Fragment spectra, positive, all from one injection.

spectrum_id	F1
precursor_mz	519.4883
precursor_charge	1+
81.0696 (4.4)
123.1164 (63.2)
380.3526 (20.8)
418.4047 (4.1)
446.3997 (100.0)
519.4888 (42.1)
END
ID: C33H63N2O2+; most likely C33H62N2O2 as [M+H]+. No structure assigned. It comes off at 16.8 min.

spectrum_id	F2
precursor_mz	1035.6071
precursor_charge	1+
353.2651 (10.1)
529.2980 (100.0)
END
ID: The ion is C50H92NaO20+. This ion alone may not settle the call. Much of the strong signal is not assigned to this ion. It comes off at 16.6 min.

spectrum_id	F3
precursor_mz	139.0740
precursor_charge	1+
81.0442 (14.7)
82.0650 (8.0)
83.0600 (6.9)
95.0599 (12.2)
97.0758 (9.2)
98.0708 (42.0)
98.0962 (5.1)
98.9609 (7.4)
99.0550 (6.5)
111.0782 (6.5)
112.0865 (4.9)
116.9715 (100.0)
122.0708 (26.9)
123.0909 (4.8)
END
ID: Fragments with one fitting formula: 122.0708 C6H8N3+, 99.0550 C4H7N2O+, 98.0708 C4H8N3+, 97.0758 C5H9N2+, 95.0599 C5H7N2+, 83.0600 C4H7N2+, 82.0650 C5H8N+, 81.0442 C4H5N2+. No formula scored well. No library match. It comes off at 16.7 min.

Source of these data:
Sample origin: Sorghum bicolor
Acquired on: Orbitrap Fusion
Method: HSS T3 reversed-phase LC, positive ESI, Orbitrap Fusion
Material: root
Strain: accession PI29
Data set: Sorghum Root Metabolomics
Tags: Sorghum, root, plant
